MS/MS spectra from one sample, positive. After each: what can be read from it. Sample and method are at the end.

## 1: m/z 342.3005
strong (>30%): 72.0811 [C4H10N+] 86.0966 [C5H12N+] 118.0866 [C5H12NO2+] 132.1024 [C6H14NO2+] 202.0847
medium (5-30%): 55.0548 [C4H7+] 57.0704 [C4H9+] 60.0448 [C2H6NO+] 67.0546 [C5H7+] 69.0702 [C5H9+] 71.0859 [C5H11+] 81.0701 [C6H9+] 83.0858 [C6H11+] 85.1014 [C6H13+] 86.0603 [C4H8NO+] 95.0856 [C7H11+] 109.1015 [C8H13+] 282.2797 [C18H36NO+ loss of C2H4O2] 283.2635 [C18H35O2+ loss of C2H5NO] 283.2824 324.3266 325.1526
Result: [M+H]+ of C20H39NO3; a weak lead is 2-(pentadecanoylamino)pentanoic acid, CCCCCCCCCCCCCCC(=O)NC(CCC)C(=O)O or something close to it. Likely class: Carboxylic acids and derivatives. (p = 0.52). RT = 5.6 min

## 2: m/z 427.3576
strong (>30%): 85.0286 [C4H5O2+] 165.0914 [C10H13O2+]
medium (5-30%): 57.0704 [C4H9+] 60.0813 69.0703 [C5H9+] 81.0701 [C6H9+] 83.0858 [C6H11+] 86.0320 95.0857 [C7H11+] 97.1013 [C7H13+] 109.1015 [C8H13+] 149.0965 [C10H13O+] 164.0836 166.0946 205.1230 [C13H17O2+] 427.3598 [C29H47O2+ (precursor)]
weak (<5%): 71.0859 [C5H11+] 85.1014 [C6H13+] 123.1173 [C9H15+] 163.1120 [C11H15O+] 177.0915 [C11H13O2+] 191.1074 [C12H15O2+]
Result: Best ion formula, uncertain: C29H47O2+. (p = 0.63). RT = 6.2 min.
Chance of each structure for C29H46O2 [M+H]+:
- CC(C)=CCCC(C)=CCCC(C)CCCC1(C)CCc2c(C)c(O)c(C)c(C)c2O1: 45%
- something else: 55%

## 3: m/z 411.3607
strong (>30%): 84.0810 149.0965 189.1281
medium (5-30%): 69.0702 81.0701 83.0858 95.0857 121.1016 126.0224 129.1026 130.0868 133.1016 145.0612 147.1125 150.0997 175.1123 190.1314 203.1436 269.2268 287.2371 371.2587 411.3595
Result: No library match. No confident formula. Small ions: 149.0965 C10H13O+, 147.1125 C6H15N2O2+, 145.0612 C5H9N2O3+, 133.1016 C10H13+, 130.0868 C6H12NO2+, 129.1026 C6H13N2O+, 121.1016 C9H13+, 95.0857 C7H11+, 84.0810 C5H10N+, 83.0858 C6H11+, 81.0701 C6H9+, 69.0702 C5H9+. RT = 5.2 min

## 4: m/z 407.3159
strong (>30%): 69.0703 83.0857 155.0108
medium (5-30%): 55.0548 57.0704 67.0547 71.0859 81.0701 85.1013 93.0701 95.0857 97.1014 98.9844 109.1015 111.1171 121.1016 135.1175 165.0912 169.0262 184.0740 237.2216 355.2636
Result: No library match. No confident formula. Small ions: 135.1175 C10H15+, 121.1016 C9H13+, 111.1171 C8H15+, 109.1015 C8H13+, 97.1014 C7H13+, 95.0857 C7H11+, 93.0701 C7H9+, 85.1013 C6H13+, 83.0857 C6H11+, 81.0701 C6H9+, 71.0859 C5H11+, 69.0703 C5H9+, 67.0547 C5H7+, 57.0704 C4H9+, 55.0548 C4H7+. RT = 5.3 min

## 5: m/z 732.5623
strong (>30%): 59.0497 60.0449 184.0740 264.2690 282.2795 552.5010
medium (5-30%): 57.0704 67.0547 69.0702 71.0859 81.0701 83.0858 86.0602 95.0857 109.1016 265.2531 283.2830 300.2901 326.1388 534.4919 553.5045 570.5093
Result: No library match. Candidate ion formulas, none certain: C40H78NO10+ (88% of fragment height). The first would be C40H77NO10 as [M+H]+. If C40H78NO10+: peaks explained: 570.5093 C34H68NO5+, 552.5010 C34H66NO4+, 300.2901 C18H38NO2+, 282.2795 C18H36NO+, 265.2531 C18H33O+, 264.2690 C18H34N+, 109.1016 C8H13+, 95.0857 C7H11+, 86.0602 C4H8NO+, 83.0858 C6H11+, 81.0701 C6H9+, 71.0859 C5H11+, 69.0702 C5H9+, 67.0547 C5H7+, 60.0449 C2H6NO+, 59.0497 C3H7O+, 57.0704 C4H9+. Losses from the precursor: C6H10O5 to 570.5093, C6H12O6 to 552.5010. RT = 6.0 min

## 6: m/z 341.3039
strong (>30%): 57.0704 [C4H9+] 71.0859 [C5H11+] 341.3052 [C21H41O3+ (precursor)]
medium (5-30%): 55.0548 [C4H7+] 57.0340 [C3H5O+] 67.0546 [C5H7+] 69.0702 [C5H9+] 81.0701 [C6H9+] 83.0858 [C6H11+] 85.0286 [C4H5O2+] 85.1014 [C6H13+] 95.0857 [C7H11+] 97.1014 [C7H13+] 109.1015 [C8H13+] 123.1173 [C9H15+] 137.0603 323.2738
weak (<5%): 111.1171 [C8H15+] 135.1173 [C10H15+] 277.1804 283.2633 [C18H35O2+ loss of C3H6O] 300.2901
Result: Probably MG 18:0, C21H42O4, as [M+H-H2O]+. (p = 0.78). RT = 5.3 min

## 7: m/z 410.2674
strong (>30%): 109.1015 [C8H13+] 155.0107 [C3H8O5P+]
medium (5-30%): 57.0704 [C4H9+] 67.0547 [C5H7+] 69.0703 [C5H9+] 71.0859 [C5H11+] 81.0702 [C6H9+] 83.0857 [C6H11+] 85.1014 [C6H13+] 95.0857 [C7H11+] 97.1013 [C7H13+] 98.9844 [H4O4P+] 123.1173 [C9H15+] 239.2373 [C16H31O+ loss of C3H10NO5P] 337.2857 393.2405 [C19H38O6P+ loss of NH3]
weak (<5%): 86.0966 121.1016 133.1015 156.0140 338.2884 379.2960
Result: Ion C19H41NO6P+, likely [M+NH4]+ of C19H37O6P; structure open. Likely class: Glycerophospholipids. (p = 0.88). RT = 6.0 min.
Chance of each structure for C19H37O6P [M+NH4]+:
- CPA(16:0/0:0), CCCCCCCCCCCCCCCC(=O)OCC1COP(=O)(O)O1: 60%
- something else: 40%

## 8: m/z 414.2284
strong (>30%): 119.0859 [C9H11+]
medium (5-30%): 81.0701 [C6H9+] 84.0810 85.0286 [C4H5O2+] 95.0856 [C7H11+] 107.0858 [C8H11+] 120.0893 126.0223 129.1027 130.0868 135.0809 [C9H11O+] 165.0913 [C10H13O2+] 205.1229 [C13H17O2+]
weak (<5%): 57.0704 93.0700 109.1016 [C8H13+] 121.1016 129.0550 [C6H9O3+] 133.0652 147.1125 159.1169 [C12H15+] 203.1073 [C13H15O2+]
Result: Ion C24H32NO5+, likely [M+NH4]+ of C24H28O5; structure open. This scan alone may not settle the call. (p = 0.89). RT = 5.3 min

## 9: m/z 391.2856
strong (>30%): 81.0701 [C6H9+] 95.0857 [C7H11+] 107.0857 [C8H11+] 109.1015 [C8H13+] 113.0001 136.0763 145.1015 [C11H13+] 149.0234 [C8H5O3+] 155.0107 159.1170 [C12H15+] 165.0549 [C9H9O3+] 169.0263 182.0818 309.2581 [C23H33+ loss of CH6O4] 337.2527 [C24H33O+ loss of 3 H2O] 355.2635 [C24H35O2+ loss of 2 H2O] 373.2740 [C24H37O3+ loss of H2O]
medium (5-30%): 93.0700 [C7H9+] 108.0447 121.1015 [C9H13+] 147.1171 [C11H15+] 149.1328 [C11H17+]
Result: Best ion formula, uncertain: C24H39O4+. Likely class: Steroids and steroid derivatives. (p = 0.88). RT = 5.3 min

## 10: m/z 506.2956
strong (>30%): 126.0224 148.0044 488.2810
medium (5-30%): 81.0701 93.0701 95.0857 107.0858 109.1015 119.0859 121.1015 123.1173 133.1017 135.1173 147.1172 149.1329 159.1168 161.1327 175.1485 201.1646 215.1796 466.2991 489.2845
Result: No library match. No confident formula. Small ions: 161.1327 C12H17+, 159.1168 C12H15+, 149.1329 C11H17+, 147.1172 C11H15+, 135.1173 C10H15+, 133.1017 C10H13+, 123.1173 C9H15+, 121.1015 C9H13+, 119.0859 C9H11+, 109.1015 C8H13+, 107.0858 C8H11+, 95.0857 C7H11+, 93.0701 C7H9+, 81.0701 C6H9+. RT = 4.5 min

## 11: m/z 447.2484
strong (>30%): 134.9823 [CH5NaO4P+] 136.0763 151.0757 [C9H11O2+] 165.0550 [C9H9O3+] 182.0818 313.2740 [C19H37O3+ loss of CH4NaO4P] 430.3446 447.2487 [C20H41NaO7P+ (precursor)]
medium (5-30%): 57.0704 [C4H9+] 69.0703 [C5H9+] 71.0859 [C5H11+] 81.0701 [C6H9+] 83.0858 [C6H11+] 95.0857 [C7H11+] 109.1015 [C8H13+] 137.0796 150.0679 [C9H10O2+•] 165.0914 [C10H13O2+] 183.0853 191.1073 [C12H15O2+] 412.3342 431.3505
Result: Ion C20H41NaO7P+, likely [M+Na]+ of C20H41O7P; structure open. This scan alone may not settle the call. (p = 0.72). RT = 5.5 min.
Chance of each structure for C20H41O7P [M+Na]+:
- CCCCCCCCCCCCCCCC(=O)OCC(O)COP(=O)(O)OC: 32%
- something else: 68%

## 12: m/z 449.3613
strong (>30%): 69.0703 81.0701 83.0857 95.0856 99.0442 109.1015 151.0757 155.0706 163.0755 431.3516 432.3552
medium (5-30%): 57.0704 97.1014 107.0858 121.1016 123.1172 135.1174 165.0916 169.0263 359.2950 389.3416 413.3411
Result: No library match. Candidate ion formulas, none certain: C28H49O4+ (92% of fragment height); C26H50NaO4+ (95% of fragment height). If C28H49O4+: assigned ions: 431.3516 C28H47O3+, 413.3411 C28H45O2+, 389.3416 C26H45O2+, 359.2950 C24H39O2+, 165.0916 C10H13O2+, 163.0755 C10H11O2+, 155.0706 C8H11O3+, 151.0757 C9H11O2+, 135.1174 C10H15+, 123.1172 C9H15+, 121.1016 C9H13+, 109.1015 C8H13+, 107.0858 C8H11+, 99.0442 C5H7O2+, 97.1014 C7H13+, 95.0856 C7H11+, 83.0857 C6H11+, 81.0701 C6H9+, 69.0703 C5H9+, 57.0704 C4H9+. Losses from the precursor: H2O to 431.3516, 2 H2O to 413.3411, C2H4O2 to 389.3416. RT = 5.6 min

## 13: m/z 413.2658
strong (>30%): 119.0860 [C9H11+] 355.2636 [C24H35O2+ loss of H3NaO2] 413.2667 [C24H38NaO4+ (precursor)]
medium (5-30%): 81.0701 [C6H9+] 95.0856 [C7H11+] 107.0858 [C8H11+] 121.1016 [C9H13+] 130.0504 133.0653 [C9H9O+] 133.1017 [C10H13+] 135.1174 [C10H15+] 147.0769 147.1173 [C11H15+] 159.1171 [C12H15+] 161.1328 [C12H17+] 213.1643 [C16H21+] 337.2530 [C24H33O+ loss of H5NaO3] 356.2669 373.2742 [C24H37O3+ loss of HNaO]
weak (<5%): 145.1016 [C11H13+] 319.2422 [C24H31+ loss of H7NaO4] 397.3108
Result: Ion C24H38NaO4+, likely [M+Na]+ of C24H38O4; structure open. Likely class: Steroids and steroid derivatives. (p = 0.94). RT = 5.0 min.
Chance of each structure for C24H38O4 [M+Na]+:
- Apocholic acid, CC(CCC(=O)O)C1CCC2=C3CCC4CC(O)CCC4(C)C3CC(O)C21C: 21%
- 3a,7k-chenodeoxy-cholic-acid, CC(CCC(=O)O)C1CCC2C3C(=O)CC4CC(O)CCC4(C)C3CCC12C: 19%
- 6beta-Hydroxy-3-oxo-5beta-cholan-24-oic Acid, CC(CCC(=O)O)C1CCC2C3CC(O)C4CC(=O)CCC4(C)C3CCC12C: 6%
- 3beta-Hydroxy-11-oxo-5beta-cholan-24-oic Acid, CC(CCC(=O)O)C1CCC2C3CCC4CC(O)CCC4(C)C3C(=O)CC12C: 6%
- something else: 48%

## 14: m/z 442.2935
strong (>30%): 165.0914 [C10H13O2+] 169.0264 [C4H10O5P+] 313.2741 [C19H37O3+ loss of CH8NO4P]
medium (5-30%): 57.0704 [C4H9+] 69.0702 [C5H9+] 71.0859 [C5H11+] 81.0701 [C6H9+] 83.0857 [C6H11+] 85.0286 [C4H5O2+] 85.1013 [C6H13+] 93.0701 [C7H9+] 95.0857 [C7H11+] 97.1013 [C7H13+] 107.0857 [C8H11+] 109.1015 [C8H13+] 113.0001 [CH6O4P+] 121.1016 [C9H13+] 123.1172 [C9H15+] 135.1174 [C10H15+] 149.0964 [C10H13O+] 187.1124 [C13H15O+] 314.2776
Result: [M+NH4]+ of C20H41O7P; a weak lead is CCCCCCCCCCCCCCCC(=O)OCC(O)COP(=O)(O)OC or something close to it. (p = 0.69). RT = 5.5 min.
Chance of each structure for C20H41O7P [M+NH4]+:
- CCCCCCCCCCCCCCCC(=O)OCC(O)COP(=O)(O)OC: 69%
- something else: 31%

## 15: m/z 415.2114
strong (>30%): 85.0286 [C4H5O2+] 119.0860 [C9H11+] 133.0653 [C9H9O+] 357.2794
medium (5-30%): 60.0813 81.0701 [C6H9+] 95.0857 [C7H11+] 107.0858 [C8H11+] 109.1015 [C8H13+] 113.0600 [C6H9O2+] 115.0870 120.0894 121.1016 [C9H13+] 134.0686 135.1174 [C10H15+] 145.0613 147.1173 [C11H15+] 149.1328 [C11H17+] 161.1327 [C12H17+] 175.1487 [C13H19+] 201.1646 [C15H21+] 355.2635
Result: Best ion formula, uncertain: C24H31O6+. (p = 0.77). RT = 5.0 min.
Chance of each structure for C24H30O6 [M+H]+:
- Dimethyldibenzylidene sorbitol, Cc1ccc(C2OC3COC(c4ccc(C)c(C)c4)OC3C(C(O)CO)O2)cc1C: 15%
- CCc1ccc(C2OC3COC(c4ccc(CC)cc4)OC3C(C(O)CO)O2)cc1: 11%
- Cc1cc(C)cc(C2OC3COC(c4cc(C)cc(C)c4)OC3C(C(O)CO)O2)c1: 5%
- Cc1ccc(C2OC3COC(c4ccc(C)cc4C)OC3C(C(O)CO)O2)c(C)c1: 4%
- Cc1ccc(C)c(C2OC3COC(c4cc(C)ccc4C)OC3C(C(O)CO)O2)c1: 4%
- something else: 61%

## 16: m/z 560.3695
strong (>30%): 104.1072 [C5H14NO+]
medium (5-30%): 86.0966 [C5H12N+] 105.1106 146.9823 [C2H5NaO4P+] 355.3211 [C22H43O3+] 501.2957 [C24H47NaO7P+ loss of C3H9N] 502.2994 560.3691 [C27H56NNaO7P+ (precursor)]
weak (<5%): 57.0704 60.0813 71.0859 81.0701 85.1013 89.0598 95.0160 95.0857 103.0391 109.1015 145.0686 147.0477 184.0737 356.3243
Result: Probably LPC 19:0, C27H56NO7P, as [M+Na]+. (p = 0.89). RT = 5.5 min

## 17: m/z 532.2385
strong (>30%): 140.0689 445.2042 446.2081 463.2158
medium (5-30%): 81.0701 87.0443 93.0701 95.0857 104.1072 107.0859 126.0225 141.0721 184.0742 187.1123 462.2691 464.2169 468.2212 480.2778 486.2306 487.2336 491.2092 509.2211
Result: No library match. No confident formula. Small ions: 107.0859 C8H11+, 104.1072 C5H14NO+, 95.0857 C7H11+, 93.0701 C7H9+, 87.0443 C4H7O2+, 81.0701 C6H9+. RT = 4.7 min

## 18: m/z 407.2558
strong (>30%): 89.0599 [C4H9O2+] 113.0001 [CH6O4P+] 169.0264 [C4H10O5P+]
medium (5-30%): 57.0704 [C4H9+] 71.0859 [C5H11+] 85.1014 [C6H13+] 95.0857 [C7H11+] 133.0865 [C6H13O3+] 195.1236 391.3419
weak (<5%): 69.0703 72.0811 81.0701 83.0857 [C6H11+] 97.1013 107.0705 109.1015 118.0866 120.0812 121.0845 170.0298 177.1127
Result: Ion C20H40O6P+, likely [M+H]+ of C20H39O6P; structure open. This scan alone may not settle the call. (p = 0.73). RT = 5.7 min.
Chance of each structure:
- CCCCCCCCCCCCCCCC(=O)OCC1COP(=O)(OC)O1 as [M+H]+ (in silico): 11%
- CCCCCCCCCCCCCCCC(=O)OCC(O)COP(=O)(O)OC as [M+H-H2O]+: 6%
- something else: 83%

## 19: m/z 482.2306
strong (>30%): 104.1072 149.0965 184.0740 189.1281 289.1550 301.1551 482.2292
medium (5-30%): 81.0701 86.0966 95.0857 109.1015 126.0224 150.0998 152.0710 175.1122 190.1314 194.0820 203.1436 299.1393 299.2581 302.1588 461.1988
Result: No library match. No confident formula. Small ions: 152.0710 C8H10NO2+, 149.0965 C10H13O+, 109.1015 C8H13+, 104.1072 C5H14NO+, 95.0857 C7H11+, 86.0966 C5H12N+, 81.0701 C6H9+. RT = 4.8 min

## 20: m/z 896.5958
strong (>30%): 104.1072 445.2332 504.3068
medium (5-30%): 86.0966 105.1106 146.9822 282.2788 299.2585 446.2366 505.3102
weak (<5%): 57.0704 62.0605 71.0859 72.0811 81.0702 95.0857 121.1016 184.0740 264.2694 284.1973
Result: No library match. No confident formula. Small ions: 104.1072 C5H14NO+, 86.0966 C5H12N+. RT = 5.0 min

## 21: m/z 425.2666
strong (>30%): 85.0285 [C4H5O2+] 113.0001 [CH6O4P+] 165.0913 [C10H13O2+] 169.0263 [C4H10O5P+] 313.2739 [C19H37O3+ loss of CH5O4P]
medium (5-30%): 57.0704 [C4H9+] 60.0813 67.0546 [C5H7+] 69.0702 [C5H9+] 71.0859 [C5H11+] 81.0701 [C6H9+] 83.0857 [C6H11+] 85.1013 [C6H13+] 95.0856 [C7H11+] 97.1013 [C7H13+] 107.0857 [C8H11+] 109.1014 [C8H13+] 121.1015 [C9H13+] 123.1172 [C9H15+] 135.1173 [C10H15+] 149.1328 [C11H17+] 314.2773
Result: Best ion formula, uncertain: C20H42O7P+. (p = 0.67). RT = 5.6 min.
Chance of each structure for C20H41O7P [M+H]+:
- CCCCCCCCCCCCCCCC(=O)OCC(O)COP(=O)(O)OC: 47%
- something else: 53%

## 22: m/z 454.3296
strong (>30%): 104.1072 [C5H14NO+] 415.2823
medium (5-30%): 86.0966 [C5H12N+] 105.1106 125.0003 [C2H6O4P+] 184.0740 [C5H15NO4P+] 413.2667 414.2702 454.3297 [C22H49NO6P+ (precursor)]
weak (<5%): 57.0704 60.0813 [C3H10N+] 75.0444 81.0701 85.0286
Result: Probably LPC O-14:0, C22H48NO6P, as [M+H]+. (p = 0.82). RT = 4.9 min

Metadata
Species: Mus musculus
Acquired on: Q-Exactive
Material: feces
Data set: assorted dataset
Accession: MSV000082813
